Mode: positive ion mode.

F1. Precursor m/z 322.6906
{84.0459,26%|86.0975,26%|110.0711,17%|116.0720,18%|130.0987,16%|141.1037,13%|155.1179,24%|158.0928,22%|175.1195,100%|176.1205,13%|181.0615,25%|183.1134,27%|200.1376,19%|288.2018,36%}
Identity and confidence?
Fragments with one fitting formula: 110.0711 C5H8N3+, 86.0975 C5H12N+. No formula scored well. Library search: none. RT = 2.8 min

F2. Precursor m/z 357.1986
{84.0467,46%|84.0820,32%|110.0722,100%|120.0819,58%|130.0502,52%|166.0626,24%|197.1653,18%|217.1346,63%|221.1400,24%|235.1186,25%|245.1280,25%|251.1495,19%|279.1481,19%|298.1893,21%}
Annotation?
Fragments with one fitting formula: 130.0502 C5H8NO3+, 120.0819 C8H10N+. No formula scored well. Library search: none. RT = 2.8 min

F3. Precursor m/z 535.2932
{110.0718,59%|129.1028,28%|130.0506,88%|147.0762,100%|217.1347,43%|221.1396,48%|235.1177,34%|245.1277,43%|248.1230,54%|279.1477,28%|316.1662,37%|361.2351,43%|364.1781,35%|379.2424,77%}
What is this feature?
Fragments with one fitting formula: 147.0762 C5H11N2O3+, 130.0506 C5H8NO3+, 129.1028 C6H13N2O+, 110.0718 C5H8N3+. No formula scored well. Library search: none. RT = 2.9 min

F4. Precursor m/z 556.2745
{120.0818,44% (C8H10N+)|129.1022,27% (C6H13N2O+)|133.0614,17% (C4H9N2O3+)|136.0755,100% (C8H10NO+)|137.0815,11%|173.1272,11%|216.0966,10%|227.1026,11% (C10H15N2O4+)|283.1444,40% (C17H19N2O2+)|321.1848,13%|355.1975,12% (C16H27N4O5+)|401.2077,20% (C22H29N2O5+)|401.7122,14%|442.2267,8% (C26H28N5O2+)}
Identity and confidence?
Likely formula C28H37N5O7 ([M+H]+, ion C28H38N5O7+). RT = 3.0 min

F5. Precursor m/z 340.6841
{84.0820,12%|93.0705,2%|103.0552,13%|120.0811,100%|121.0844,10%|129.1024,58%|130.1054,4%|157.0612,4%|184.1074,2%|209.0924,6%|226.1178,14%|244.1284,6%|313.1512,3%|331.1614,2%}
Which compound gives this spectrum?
Fragments with one fitting formula: 120.0811 C8H10N+, 103.0552 C8H7+. No formula scored well. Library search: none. RT = 3.1 min

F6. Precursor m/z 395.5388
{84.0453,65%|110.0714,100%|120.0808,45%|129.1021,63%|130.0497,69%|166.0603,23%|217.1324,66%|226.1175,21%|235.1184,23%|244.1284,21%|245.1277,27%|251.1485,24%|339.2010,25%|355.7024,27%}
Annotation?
Fragments with one fitting formula: 130.0497 C5H8NO3+, 120.0808 C8H10N+, 110.0714 C5H8N3+, 84.0453 C4H6NO+. No formula scored well. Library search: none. RT = 3.1 min

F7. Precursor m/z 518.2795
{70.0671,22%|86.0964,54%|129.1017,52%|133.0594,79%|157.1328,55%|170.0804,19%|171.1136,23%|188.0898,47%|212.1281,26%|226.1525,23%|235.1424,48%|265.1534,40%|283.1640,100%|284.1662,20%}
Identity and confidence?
Fragments with one fitting formula: 171.1136 C8H15N2O2+, 86.0964 C5H12N+. No formula scored well. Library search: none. RT = 3.2 min

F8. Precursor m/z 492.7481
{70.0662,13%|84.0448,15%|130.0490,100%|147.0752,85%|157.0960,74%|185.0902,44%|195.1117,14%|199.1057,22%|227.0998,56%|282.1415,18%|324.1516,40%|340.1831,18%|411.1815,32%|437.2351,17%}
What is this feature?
Fragments with one fitting formula: 84.0448 C4H6NO+. No formula scored well. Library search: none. RT = 3.3 min

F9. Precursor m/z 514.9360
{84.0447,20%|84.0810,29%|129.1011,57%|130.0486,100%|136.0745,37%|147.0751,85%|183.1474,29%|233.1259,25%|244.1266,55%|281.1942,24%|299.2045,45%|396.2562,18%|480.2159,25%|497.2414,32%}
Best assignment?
Fragments with one fitting formula: 84.0810 C5H10N+, 84.0447 C4H6NO+. No formula scored well. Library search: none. RT = 3.4 min

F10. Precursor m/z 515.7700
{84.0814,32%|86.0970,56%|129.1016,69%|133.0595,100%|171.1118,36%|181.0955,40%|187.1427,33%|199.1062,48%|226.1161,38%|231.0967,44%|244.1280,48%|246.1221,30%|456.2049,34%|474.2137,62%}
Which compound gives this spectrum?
Fragments with one fitting formula: 86.0970 C5H12N+, 84.0814 C5H10N+. No formula scored well. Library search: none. RT = 3.5 min

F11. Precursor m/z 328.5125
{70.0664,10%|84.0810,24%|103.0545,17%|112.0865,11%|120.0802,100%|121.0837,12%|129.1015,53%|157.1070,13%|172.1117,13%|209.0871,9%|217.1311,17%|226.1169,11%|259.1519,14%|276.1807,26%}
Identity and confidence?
Fragments with one fitting formula: 112.0865 C5H10N3+, 103.0545 C8H7+, 84.0810 C5H10N+. No formula scored well. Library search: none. RT = 3.5 min

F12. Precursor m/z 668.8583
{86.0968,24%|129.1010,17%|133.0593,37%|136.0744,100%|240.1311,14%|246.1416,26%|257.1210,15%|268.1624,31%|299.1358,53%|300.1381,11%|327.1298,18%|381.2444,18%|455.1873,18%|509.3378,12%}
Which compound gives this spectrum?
Fragments with one fitting formula: 86.0968 C5H12N+. No formula scored well. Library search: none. RT = 3.6 min

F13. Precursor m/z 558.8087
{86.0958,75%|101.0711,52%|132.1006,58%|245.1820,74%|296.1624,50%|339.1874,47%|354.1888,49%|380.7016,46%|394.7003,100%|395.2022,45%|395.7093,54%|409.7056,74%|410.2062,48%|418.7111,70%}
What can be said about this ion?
Fragments with one fitting formula: 101.0711 C4H9N2O+. No formula scored well. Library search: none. RT = 3.7 min

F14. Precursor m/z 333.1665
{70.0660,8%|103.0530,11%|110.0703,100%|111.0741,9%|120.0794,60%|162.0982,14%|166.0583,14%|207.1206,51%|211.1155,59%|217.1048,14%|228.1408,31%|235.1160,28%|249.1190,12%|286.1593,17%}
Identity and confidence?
Fragments with one fitting formula: 70.0660 C4H8N+. No formula scored well. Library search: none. RT = 3.8 min

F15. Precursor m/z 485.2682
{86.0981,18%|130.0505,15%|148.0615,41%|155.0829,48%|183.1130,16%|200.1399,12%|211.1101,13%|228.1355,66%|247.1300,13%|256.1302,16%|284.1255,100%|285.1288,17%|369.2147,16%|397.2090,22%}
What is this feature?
Fragments with one fitting formula: 130.0505 C5H8NO3+. No formula scored well. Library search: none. RT = 3.9 min

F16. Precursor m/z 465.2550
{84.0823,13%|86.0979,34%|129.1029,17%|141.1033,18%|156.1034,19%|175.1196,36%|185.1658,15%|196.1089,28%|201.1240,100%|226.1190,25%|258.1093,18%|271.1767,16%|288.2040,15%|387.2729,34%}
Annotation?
Fragments with one fitting formula: 141.1033 C7H13N2O+, 129.1029 C6H13N2O+. No formula scored well. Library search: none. RT = 3.9 min

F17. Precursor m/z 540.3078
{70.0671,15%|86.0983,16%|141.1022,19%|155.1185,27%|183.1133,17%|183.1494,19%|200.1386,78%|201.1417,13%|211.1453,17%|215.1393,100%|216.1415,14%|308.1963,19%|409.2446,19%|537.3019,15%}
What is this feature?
Fragments with one fitting formula: 155.1185 C8H15N2O+. No formula scored well. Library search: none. RT = 4.0 min

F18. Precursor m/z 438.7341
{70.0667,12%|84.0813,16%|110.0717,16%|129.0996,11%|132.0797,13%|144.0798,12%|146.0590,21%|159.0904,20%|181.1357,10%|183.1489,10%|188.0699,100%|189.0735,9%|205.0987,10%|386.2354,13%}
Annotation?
Fragments with one fitting formula: 110.0717 C5H8N3+, 84.0813 C5H10N+. No formula scored well. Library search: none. RT = 4.1 min

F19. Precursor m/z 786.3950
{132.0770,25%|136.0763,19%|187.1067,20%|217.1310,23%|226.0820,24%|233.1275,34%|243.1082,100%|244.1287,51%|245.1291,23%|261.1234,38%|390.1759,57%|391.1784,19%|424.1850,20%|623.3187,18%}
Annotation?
Fragments with one fitting formula: 136.0763 C8H10NO+. No formula scored well. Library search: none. RT = 4.1 min

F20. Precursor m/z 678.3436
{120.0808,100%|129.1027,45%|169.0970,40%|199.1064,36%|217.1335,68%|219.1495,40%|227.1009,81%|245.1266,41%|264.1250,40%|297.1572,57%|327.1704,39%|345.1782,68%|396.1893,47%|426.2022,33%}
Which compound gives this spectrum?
Fragments with one fitting formula: 129.1027 C6H13N2O+, 120.0808 C8H10N+. No formula scored well. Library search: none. RT = 4.2 min

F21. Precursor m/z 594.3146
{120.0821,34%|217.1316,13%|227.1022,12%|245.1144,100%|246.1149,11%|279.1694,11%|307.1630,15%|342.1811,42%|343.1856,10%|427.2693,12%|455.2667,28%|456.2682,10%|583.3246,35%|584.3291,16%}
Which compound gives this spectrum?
No formula scored well. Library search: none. RT = 4.3 min

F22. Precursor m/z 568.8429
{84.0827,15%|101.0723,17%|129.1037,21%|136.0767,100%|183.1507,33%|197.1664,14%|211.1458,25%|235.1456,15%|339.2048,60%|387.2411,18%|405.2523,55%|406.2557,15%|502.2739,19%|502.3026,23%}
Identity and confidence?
Fragments with one fitting formula: 136.0767 C8H10NO+. No formula scored well. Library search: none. RT = 4.3 min

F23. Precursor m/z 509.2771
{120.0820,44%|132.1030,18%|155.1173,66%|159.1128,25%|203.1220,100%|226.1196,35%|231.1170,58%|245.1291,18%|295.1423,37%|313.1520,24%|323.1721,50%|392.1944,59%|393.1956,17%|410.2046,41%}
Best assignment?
Fragments with one fitting formula: 132.1030 C6H14NO2+. No formula scored well. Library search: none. RT = 4.4 min

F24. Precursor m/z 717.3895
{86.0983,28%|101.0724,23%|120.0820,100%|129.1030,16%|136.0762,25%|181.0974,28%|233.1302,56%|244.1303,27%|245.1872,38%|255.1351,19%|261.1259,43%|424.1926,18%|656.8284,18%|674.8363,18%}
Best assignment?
Fragments with one fitting formula: 136.0762 C8H10NO+, 129.1030 C6H13N2O+. No formula scored well. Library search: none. RT = 4.6 min

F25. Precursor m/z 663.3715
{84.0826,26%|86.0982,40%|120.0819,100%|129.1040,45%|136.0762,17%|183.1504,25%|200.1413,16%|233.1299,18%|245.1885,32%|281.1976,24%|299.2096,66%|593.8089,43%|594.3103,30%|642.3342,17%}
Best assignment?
Fragments with one fitting formula: 136.0762 C8H10NO+, 120.0819 C8H10N+. No formula scored well. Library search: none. RT = 4.6 min

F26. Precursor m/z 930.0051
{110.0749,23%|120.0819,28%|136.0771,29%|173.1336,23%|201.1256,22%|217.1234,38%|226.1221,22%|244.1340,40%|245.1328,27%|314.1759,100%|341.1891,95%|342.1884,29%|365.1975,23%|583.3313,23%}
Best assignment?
Fragments with one fitting formula: 173.1336 C13H17+, 120.0819 C8H10N+. No formula scored well. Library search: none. RT = 5.0 min

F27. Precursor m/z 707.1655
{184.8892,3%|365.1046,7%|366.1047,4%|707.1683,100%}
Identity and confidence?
Likely siloxane background ion. This scan alone may not settle the call. RT = 10.0 min

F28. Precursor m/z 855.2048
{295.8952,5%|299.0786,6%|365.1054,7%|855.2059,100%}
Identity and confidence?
Likely siloxane background ion. This scan alone may not settle the call. RT = 10.9 min

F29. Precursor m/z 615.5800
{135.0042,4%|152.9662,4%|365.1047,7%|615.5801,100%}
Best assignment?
Likely inorganic or metal-containing ion. This scan alone may not settle the call. RT = 11.8 min

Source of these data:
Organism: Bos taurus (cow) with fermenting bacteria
Acquired on: maXis
Extract: ethanol-water (19:1)
Method: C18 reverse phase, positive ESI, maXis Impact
Material: yogurt
Brand: Sun Valley Dairy
Dataset: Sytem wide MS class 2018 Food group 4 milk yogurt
